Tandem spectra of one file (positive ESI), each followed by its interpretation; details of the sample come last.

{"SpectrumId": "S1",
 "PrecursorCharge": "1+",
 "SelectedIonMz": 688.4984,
 "peaks": [[55.0548,5,"C4H7+"],[56.0199,4],[67.0546,7,"C5H7+"],[70.0139,5],[74.0989,5],[83.0856,11,"C6H11+"],[97.1013,38,"C7H13+"],[121.8804,6],[125.0960,66,"C8H13O+"],[153.0912,11,"C9H13O2+"],[171.1016,12,"C9H15O3+"],[177.8792,6],[189.1125,53,"C9H17O4+"],[227.1279,100,"C12H19O4+"],[245.1373,8,"C12H21O5+"],[311.0040,6],[397.2211,54],[415.2335,37,"C21H35O8+"],[483.3677,44,"C28H51O6+"],[653.4574,11]]}
Annotation: Tentative composition C37H70NO10+. RT = 522 s

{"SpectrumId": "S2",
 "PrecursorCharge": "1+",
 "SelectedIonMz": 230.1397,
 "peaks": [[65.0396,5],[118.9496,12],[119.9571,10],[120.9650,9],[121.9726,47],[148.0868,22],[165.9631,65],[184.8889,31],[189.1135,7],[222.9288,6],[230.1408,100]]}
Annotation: Tentative composition C12H16N5+. This spectrum alone may not be enough to confirm it. Much of the strong signal is not assigned to this ion. RT = 525 s

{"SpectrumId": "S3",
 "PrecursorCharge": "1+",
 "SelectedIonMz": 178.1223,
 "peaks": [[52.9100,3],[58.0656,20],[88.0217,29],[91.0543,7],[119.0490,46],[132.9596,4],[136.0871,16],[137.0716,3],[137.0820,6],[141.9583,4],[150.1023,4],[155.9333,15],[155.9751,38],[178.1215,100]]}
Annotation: Composition C11H16NO+; not identified further. RT = 519 s

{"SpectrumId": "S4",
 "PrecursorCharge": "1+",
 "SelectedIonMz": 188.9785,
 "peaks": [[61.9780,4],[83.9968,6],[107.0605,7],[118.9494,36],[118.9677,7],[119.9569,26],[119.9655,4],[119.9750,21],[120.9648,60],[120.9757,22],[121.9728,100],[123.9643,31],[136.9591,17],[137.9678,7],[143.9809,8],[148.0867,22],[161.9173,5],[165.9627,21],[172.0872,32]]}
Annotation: Reads as inorganic or metal-containing ion. (p = 0.80). RT = 530 s

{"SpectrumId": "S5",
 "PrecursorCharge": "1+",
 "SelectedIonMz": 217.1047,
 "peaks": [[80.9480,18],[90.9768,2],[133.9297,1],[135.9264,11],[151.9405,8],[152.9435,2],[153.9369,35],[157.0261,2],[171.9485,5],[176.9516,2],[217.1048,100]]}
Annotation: Reads as inorganic or metal-containing ion. (p = 0.80). RT = 533 s

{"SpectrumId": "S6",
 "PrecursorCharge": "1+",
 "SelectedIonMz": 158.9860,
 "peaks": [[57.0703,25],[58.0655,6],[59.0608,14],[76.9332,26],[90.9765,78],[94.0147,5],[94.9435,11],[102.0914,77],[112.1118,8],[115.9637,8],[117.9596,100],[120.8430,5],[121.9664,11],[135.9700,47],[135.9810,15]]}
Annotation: Reads as inorganic or metal-containing ion. (p = 0.80). RT = 533 s

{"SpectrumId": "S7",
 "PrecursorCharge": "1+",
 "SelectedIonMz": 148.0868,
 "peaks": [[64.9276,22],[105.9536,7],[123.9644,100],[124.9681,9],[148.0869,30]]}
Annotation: Composition C8H10N3+; not identified further. Another ion of the same compound would help confirm this. Much of the strong signal is not assigned to this ion. RT = 531 s

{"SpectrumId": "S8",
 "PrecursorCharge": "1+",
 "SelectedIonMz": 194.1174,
 "peaks": [[58.0657,14,"C3H8N+ (loss of C8H8O2)"],[89.0595,4],[135.0441,52,"C8H7O2+ (loss of C3H9N)"],[135.0915,4],[136.0866,2],[149.0592,2,"C9H9O2+ (loss of C2H7N)"],[152.0816,6],[152.0925,2],[176.0813,2],[194.1169,100,"precursor"]]}
Annotation: Tentatively (4-carboxyphenyl)methyl-trimethylazanium, C[N+](C)(C)Cc1ccc(C(=O)O)cc1 (C11H16NO2, [M]+). (p = 0.55). RT = 528 s.
Possible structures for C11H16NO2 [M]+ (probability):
- (4-carboxyphenyl)methyl-trimethylazanium, C[N+](C)(C)Cc1ccc(C(=O)O)cc1: 0.55
- (3-carboxyphenyl)methyl-trimethylazanium, C[N+](C)(C)Cc1cccc(C(=O)O)c1: 0.06
- other: 0.39

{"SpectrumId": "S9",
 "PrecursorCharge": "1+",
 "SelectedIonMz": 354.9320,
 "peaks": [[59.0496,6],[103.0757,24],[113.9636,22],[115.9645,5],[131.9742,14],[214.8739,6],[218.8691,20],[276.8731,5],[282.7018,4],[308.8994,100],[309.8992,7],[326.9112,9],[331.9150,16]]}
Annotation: Reads as inorganic or metal-containing ion. (p = 0.80). RT = 523 s

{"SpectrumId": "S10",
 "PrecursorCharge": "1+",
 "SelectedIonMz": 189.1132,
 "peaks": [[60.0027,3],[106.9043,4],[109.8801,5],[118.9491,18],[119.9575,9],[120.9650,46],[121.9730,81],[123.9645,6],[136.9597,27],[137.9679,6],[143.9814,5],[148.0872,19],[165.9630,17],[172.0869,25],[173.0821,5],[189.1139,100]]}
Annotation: Reads as inorganic or metal-containing ion. A better scan would help confirm this. (p = 0.78). RT = 526 s

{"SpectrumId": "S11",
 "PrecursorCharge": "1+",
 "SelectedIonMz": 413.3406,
 "peaks": [[94.0278,6],[99.9867,6],[123.1170,7,"C9H15+"],[164.1195,9],[177.1274,100,"C12H17O+"],[178.1318,12],[313.1684,7],[413.3408,98,"precursor"]]}
Annotation: Tentative composition C28H45O2+. A better scan would help confirm this. (p = 0.69). RT = 521 s.
Possible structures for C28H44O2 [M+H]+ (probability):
- Camphoratin I, CC(C=CC(C)C1CCC2C3=CCC4CC(=O)CCC4(C)C3CCC21C)C(C)CO: 0.11
- CC(C)C(C)C=CC(C)C1CCC2(C)C(=CC=C3CC(O)CCC3=O)CCCC12C: 0.04
- CC(C)C(C)C=CC(C)C1CC(=O)C2=C3CCC4CC(O)CCC4(C)C3CCC21C: 0.04
- other: 0.81

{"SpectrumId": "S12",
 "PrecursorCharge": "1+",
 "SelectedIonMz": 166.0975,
 "peaks": [[59.0608,7,"C2H7N2+ (loss of C6H5NO)"],[83.0604,20,"C4H7N2+ (loss of C4H5NO)"],[84.0444,4,"C4H6NO+ (loss of C4H6N2)"],[84.9598,11],[107.0604,10,"C6H7N2+ (loss of C2H5NO)"],[115.9643,5],[124.0870,100,"C6H10N3+ (loss of C2H2O)"],[125.0708,11,"C6H9N2O+ (loss of C2H3N)"],[125.0820,44],[142.9668,8],[148.0869,16,"C8H10N3+ (loss of H2O)"],[149.0708,6,"C8H9N2O+ (loss of NH3)"],[149.0821,9],[166.0972,63,"precursor"]]}
Annotation: Ion C8H12N3O+, likely [M+H]+ of C8H11N3O; structure open. (p = 0.87). RT = 532 s.
Possible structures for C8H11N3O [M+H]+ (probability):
- N-(2,5-dimethylpyrimidin-4-yl)acetamide, CC(=O)Nc1nc(C)ncc1C (in silico): 0.09
- CC(=O)Nc1cnc(C)nc1C (in silico): 0.04
- CC(=O)Nc1nc(C)cnc1C (in silico): 0.04
- other: 0.83

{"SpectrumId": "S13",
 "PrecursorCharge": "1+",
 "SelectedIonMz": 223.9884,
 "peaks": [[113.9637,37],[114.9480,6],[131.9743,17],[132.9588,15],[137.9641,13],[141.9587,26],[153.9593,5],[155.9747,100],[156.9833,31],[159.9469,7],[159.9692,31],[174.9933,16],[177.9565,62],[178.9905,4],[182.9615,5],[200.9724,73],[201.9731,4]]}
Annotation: Reads as inorganic or metal-containing ion. (p = 0.80). RT = 534 s

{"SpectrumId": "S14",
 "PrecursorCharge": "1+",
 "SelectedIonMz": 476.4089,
 "peaks": [[64.0165,5],[69.0703,7,"C5H9+"],[95.0855,6,"C7H11+"],[97.1013,7,"C7H13+"],[107.0853,7,"C8H11+"],[163.1116,7,"C11H15O+"],[285.2571,11,"C21H33+ (loss of C9H21NO3)"],[289.2549,8],[319.2646,8,"C21H35O2+ (loss of C9H19NO)"],[331.2970,10],[371.3302,7,"C26H43O+ (loss of C4H11NO2)"],[390.3539,6],[395.3312,39,"C28H43O+ (loss of C2H11NO2)"],[411.7044,6],[413.3414,100,"C28H45O2+ (loss of C2H9NO)"],[431.3510,89,"C28H47O3+ (loss of C2H7N)"],[432.3569,12]]}
Annotation: Tentative composition C30H54NO3+. (p = 0.88). RT = 521 s

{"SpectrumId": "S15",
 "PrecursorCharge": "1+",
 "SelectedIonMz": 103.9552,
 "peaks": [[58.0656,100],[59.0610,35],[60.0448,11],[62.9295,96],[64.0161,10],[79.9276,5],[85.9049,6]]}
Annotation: No formula scored well. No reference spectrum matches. RT = 528 s

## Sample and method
Organism: Rattus norvegicus
Instrument: maXis
Study design: Fecal metabolomics of male F344 rats fed a control diet or a prebiotic Test diet, sampled at postnatal days 70 and 91. Some rats were exposed to inescapable tail shock stress before the second sampling. The study asks whether diet and stress change the fecal metabolome.
Preparation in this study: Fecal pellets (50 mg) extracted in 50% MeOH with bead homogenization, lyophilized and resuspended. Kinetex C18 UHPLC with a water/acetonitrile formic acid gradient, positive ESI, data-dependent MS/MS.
Material: feces
Method: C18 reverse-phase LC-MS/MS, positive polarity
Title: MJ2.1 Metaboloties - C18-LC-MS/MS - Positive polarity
